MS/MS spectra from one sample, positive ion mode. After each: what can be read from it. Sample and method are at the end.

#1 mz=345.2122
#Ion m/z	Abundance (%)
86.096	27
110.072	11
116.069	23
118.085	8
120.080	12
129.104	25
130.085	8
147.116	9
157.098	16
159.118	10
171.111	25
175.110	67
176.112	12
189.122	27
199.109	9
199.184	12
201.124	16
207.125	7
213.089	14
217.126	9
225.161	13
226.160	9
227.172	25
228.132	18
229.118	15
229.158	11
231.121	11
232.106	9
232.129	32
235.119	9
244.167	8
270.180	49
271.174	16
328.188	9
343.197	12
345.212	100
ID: Tentative composition C15H29N4O5+. RT = 1.9 min.
Peak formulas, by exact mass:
345.212 C15H29N4O5+ precursor
328.188 C15H26N3O5+ (NH3 lost)
271.174 C12H23N4O3+ (C3H6O2 lost)
270.180 C13H24N3O3+ (C2H5NO2 lost)
244.167 C11H22N3O3+
232.129 C9H18N3O4+
232.106 C12H14N3O2+
229.118 C10H17N2O4+
228.132 C10H18N3O3+
225.161 C12H21N2O2+
201.124 C9H17N2O3+
189.122 C8H17N2O3+
175.110 C12H15O+
171.111 C8H15N2O2+
159.118 C12H15+
157.098 C7H13N2O2+
147.116 C11H15+
130.085 C6H12NO2+
120.080 C8H10N+
118.085 C5H12NO2+
86.096 C5H12N+

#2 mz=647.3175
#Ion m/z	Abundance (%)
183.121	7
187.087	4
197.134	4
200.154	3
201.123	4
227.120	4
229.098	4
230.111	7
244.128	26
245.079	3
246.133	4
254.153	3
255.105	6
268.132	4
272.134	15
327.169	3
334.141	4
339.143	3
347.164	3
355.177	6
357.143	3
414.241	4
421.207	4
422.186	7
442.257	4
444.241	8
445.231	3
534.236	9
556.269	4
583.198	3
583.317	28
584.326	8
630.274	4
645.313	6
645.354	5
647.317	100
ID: Tentative composition C26H47N8O9S+. This scan alone may not settle the call. RT = 1.5 min.
Peak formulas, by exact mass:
187.087 C11H11N2O+

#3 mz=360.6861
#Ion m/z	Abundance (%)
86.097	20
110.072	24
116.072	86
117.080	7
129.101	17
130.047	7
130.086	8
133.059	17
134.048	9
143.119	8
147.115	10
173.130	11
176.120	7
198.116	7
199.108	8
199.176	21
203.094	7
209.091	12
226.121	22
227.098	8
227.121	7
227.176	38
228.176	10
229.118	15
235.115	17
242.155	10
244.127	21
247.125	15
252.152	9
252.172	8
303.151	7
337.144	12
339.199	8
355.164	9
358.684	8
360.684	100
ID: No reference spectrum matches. No confident formula. By mass alone: 116.072 C5H10NO2+, 86.097 C5H12N+. Often a marker: 86.097 (leucine or isoleucine immonium); isomers are possible. RT = 1.7 min

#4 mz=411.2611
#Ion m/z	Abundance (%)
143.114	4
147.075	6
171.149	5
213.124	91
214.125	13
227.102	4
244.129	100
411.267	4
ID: [M+H]+ of C20H34N4O5; probably CC(C)C(N)C(=O)NC(C(=O)N1CCCC1C(=O)N1CCCC1C(=O)O)C(C)C or a near isomer. Likely class: Polypeptides. RT = 1.6 min.
Peak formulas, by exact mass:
244.129 C10H18N3O4+
227.102 C10H15N2O4+
214.125 C14H16NO+
213.124 C10H17N2O3+
171.149 C9H19N2O+
147.075 C5H11N2O3+
Chance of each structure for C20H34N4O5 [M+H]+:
CC(C)C(N)C(=O)NC(C(=O)N1CCCC1C(=O)N1CCCC1C(=O)O)C(C)C, p=0.73
none of these, p=0.27

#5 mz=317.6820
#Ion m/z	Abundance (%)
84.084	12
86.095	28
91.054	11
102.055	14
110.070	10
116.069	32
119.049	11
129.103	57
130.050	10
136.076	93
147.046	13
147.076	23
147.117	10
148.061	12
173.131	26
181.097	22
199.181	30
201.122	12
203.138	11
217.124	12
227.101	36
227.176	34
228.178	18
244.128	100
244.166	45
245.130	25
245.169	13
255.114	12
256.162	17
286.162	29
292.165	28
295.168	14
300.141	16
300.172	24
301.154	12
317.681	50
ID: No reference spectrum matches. No confident formula. By mass alone: 116.069 C5H10NO2+, 102.055 C4H8NO2+, 86.095 C5H12N+. Often a marker: 86.095 (leucine or isoleucine immonium); isomers are possible. RT = 1.9 min

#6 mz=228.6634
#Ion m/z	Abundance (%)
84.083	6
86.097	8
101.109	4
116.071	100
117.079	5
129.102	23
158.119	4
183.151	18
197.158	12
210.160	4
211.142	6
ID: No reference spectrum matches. No confident formula. RT = 1.9 min

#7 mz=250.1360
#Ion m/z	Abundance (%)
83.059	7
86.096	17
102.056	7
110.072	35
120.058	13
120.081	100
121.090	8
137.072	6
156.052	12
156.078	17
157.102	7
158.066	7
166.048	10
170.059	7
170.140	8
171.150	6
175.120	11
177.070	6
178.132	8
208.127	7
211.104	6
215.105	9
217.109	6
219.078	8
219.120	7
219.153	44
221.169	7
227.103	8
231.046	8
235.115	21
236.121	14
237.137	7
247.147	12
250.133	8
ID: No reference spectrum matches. No confident formula. By mass alone: 86.096 C5H12N+. Often a marker: 86.096 (leucine or isoleucine immonium); isomers are possible. RT = 1.6 min

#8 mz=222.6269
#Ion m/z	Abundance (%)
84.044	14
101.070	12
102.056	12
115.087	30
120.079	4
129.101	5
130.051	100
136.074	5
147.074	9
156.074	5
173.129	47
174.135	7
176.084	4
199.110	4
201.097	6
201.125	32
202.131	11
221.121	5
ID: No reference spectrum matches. No confident formula. RT = 1.6 min

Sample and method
Organism or sample type: Staphylococcus epidermidis
MS platform: maXis
Setting: healthy human skin isolate
Extract: methanol
Medium: Tryptic Soy Broth
Material: bacterial culture supernatant extract
Dataset: Staphylococcus healthy skin isolates
